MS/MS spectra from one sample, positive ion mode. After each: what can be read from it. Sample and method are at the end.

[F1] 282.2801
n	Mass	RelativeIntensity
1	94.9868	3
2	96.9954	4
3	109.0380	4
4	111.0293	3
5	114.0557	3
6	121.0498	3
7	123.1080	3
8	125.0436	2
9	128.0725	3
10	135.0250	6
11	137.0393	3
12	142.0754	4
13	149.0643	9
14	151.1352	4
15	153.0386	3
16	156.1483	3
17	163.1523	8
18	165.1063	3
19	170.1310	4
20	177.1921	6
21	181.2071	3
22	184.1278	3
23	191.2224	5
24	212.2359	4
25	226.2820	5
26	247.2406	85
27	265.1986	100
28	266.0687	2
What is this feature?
Tentative composition C18H36NO+. This scan alone may not settle the call. Some main peaks are unassigned, so the spectrum may be mixed. RT 98.3 min. Energy setting: 35.

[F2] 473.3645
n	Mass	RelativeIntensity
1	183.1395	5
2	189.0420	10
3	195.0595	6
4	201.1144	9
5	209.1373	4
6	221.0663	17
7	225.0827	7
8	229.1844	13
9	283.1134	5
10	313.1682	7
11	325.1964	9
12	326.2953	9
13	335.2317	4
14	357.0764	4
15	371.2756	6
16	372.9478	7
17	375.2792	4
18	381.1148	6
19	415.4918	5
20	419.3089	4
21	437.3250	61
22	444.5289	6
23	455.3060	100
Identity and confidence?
Tentative composition C30H49O4+. This scan alone may not settle the call. Some main peaks are unassigned, so the spectrum may be mixed. RT 97.4 min. Energy setting: 35.

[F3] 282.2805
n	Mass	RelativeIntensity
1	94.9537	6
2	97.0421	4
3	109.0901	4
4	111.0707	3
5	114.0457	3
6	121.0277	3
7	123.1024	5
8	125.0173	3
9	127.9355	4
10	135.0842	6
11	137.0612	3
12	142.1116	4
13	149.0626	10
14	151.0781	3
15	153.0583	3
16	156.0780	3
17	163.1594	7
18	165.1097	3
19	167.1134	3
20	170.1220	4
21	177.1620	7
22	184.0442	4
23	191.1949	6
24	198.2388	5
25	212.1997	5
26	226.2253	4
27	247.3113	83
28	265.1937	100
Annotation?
Tentative composition C18H36NO+. This scan alone may not settle the call. Some main peaks are unassigned, so the spectrum may be mixed. RT 99.9 min. Energy setting: 35.

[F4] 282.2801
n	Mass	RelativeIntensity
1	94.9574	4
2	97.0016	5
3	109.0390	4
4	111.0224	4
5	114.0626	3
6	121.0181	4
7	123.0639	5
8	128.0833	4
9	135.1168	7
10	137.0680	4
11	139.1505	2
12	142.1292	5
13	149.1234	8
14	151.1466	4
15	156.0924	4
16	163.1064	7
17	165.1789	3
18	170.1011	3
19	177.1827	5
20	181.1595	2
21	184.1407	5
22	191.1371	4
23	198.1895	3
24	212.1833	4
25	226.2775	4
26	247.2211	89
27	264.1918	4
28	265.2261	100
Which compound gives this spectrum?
Tentative composition C18H36NO+. This scan alone may not settle the call. Some main peaks are unassigned, so the spectrum may be mixed. RT 98.4 min. Energy setting: 35.

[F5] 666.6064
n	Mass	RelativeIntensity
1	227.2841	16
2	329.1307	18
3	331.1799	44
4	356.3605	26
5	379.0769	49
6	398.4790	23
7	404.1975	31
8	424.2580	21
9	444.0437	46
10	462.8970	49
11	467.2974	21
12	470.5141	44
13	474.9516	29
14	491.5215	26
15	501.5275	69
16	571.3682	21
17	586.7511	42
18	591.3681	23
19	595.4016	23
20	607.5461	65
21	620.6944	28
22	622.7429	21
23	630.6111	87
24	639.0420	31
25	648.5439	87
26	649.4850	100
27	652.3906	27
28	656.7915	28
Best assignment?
Tentative composition C41H80NO5+. This scan alone may not settle the call. Some main peaks are unassigned, so the spectrum may be mixed. RT 97.6 min. Energy setting: 35.

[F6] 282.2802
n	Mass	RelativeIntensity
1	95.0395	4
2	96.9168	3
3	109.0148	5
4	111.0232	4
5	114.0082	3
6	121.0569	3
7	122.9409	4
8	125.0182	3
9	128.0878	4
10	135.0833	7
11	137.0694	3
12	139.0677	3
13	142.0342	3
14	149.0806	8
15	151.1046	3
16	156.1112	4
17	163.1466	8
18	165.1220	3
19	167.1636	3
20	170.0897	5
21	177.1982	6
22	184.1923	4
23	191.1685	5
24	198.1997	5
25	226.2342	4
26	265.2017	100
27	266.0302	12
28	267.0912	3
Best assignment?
Tentative composition C18H36NO+. This scan alone may not settle the call. Some main peaks are unassigned, so the spectrum may be mixed. RT 99.3 min. Energy setting: 35.

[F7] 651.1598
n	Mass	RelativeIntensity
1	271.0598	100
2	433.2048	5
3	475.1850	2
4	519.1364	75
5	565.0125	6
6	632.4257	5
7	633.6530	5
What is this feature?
Ranked ion formulas (unconfirmed): C26H35O17S+ 0.10. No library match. RT 97.3 min. Energy setting: 35.

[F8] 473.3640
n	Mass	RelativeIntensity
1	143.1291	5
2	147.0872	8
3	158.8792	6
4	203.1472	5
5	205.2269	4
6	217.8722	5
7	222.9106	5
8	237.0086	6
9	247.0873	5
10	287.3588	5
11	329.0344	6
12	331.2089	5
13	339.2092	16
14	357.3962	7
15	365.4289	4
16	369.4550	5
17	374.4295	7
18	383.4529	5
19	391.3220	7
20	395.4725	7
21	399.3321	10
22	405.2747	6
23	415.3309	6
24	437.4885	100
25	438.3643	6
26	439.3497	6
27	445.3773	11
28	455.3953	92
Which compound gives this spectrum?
Tentative composition C30H49O4+. This scan alone may not settle the call. Some main peaks are unassigned, so the spectrum may be mixed. RT 97.3 min. Energy setting: 35.

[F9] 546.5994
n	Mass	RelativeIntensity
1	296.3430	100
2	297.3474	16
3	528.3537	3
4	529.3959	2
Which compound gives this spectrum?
Ranked ion formulas (unconfirmed): C38H76N+ 0.38. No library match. RT 100.8 min. Energy setting: 35.

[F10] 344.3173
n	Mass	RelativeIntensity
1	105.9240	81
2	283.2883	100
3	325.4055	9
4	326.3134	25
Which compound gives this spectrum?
The ion is C20H42NO3+. This scan alone may not settle the call. Some main peaks are unassigned, so the spectrum may be mixed. RT 100.6 min. Energy setting: 35.

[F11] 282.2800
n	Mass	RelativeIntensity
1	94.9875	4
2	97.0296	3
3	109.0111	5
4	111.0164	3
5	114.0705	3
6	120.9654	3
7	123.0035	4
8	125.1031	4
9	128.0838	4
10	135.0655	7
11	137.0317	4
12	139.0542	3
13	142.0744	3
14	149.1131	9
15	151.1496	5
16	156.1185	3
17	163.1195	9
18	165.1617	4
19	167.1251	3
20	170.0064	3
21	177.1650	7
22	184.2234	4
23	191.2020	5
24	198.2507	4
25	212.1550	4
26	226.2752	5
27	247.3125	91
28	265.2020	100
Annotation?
Tentative composition C18H36NO+. This scan alone may not settle the call. Some main peaks are unassigned, so the spectrum may be mixed. RT 99.9 min. Energy setting: 35.

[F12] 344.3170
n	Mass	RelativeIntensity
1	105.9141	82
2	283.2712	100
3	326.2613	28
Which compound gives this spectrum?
The ion is C20H42NO3+. This scan alone may not settle the call. Some main peaks are unassigned, so the spectrum may be mixed. RT 100.7 min. Energy setting: 35.

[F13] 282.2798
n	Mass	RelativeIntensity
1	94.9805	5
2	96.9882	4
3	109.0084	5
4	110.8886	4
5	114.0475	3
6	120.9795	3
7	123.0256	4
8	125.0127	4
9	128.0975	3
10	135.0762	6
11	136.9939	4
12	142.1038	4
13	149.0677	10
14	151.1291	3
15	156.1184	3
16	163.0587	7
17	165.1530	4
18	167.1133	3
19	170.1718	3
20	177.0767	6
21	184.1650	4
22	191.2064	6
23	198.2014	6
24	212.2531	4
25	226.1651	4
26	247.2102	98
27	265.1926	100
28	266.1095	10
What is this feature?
Tentative composition C18H36NO+. This scan alone may not settle the call. Some main peaks are unassigned, so the spectrum may be mixed. RT 99.4 min. Energy setting: 35.

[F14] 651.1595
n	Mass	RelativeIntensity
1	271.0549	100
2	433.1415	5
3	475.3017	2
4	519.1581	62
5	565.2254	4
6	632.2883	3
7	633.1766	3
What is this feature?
Ranked ion formulas (unconfirmed): C32H33ClNaO11+ 0.14. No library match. RT 97.7 min. Energy setting: 35.

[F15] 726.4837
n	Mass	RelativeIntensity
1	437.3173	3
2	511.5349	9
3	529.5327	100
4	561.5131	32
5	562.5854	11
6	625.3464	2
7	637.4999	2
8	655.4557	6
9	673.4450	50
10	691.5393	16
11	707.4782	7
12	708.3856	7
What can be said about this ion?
Ranked ion formulas (unconfirmed): C38H74KNO7P+ 0.10. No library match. RT 100.3 min. Energy setting: 35.

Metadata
Listed for the study as a whole: Petroselinum crispum, blank sample
MS platform: LTQ-FT (Thermo Fisher Scientific)
Sample: treatment: cultivation shelf grown; organism: Petroselinum crispum; cultivar: Paramount; tissue: shoot
Title: LC-MS analysis of parsley
Accession: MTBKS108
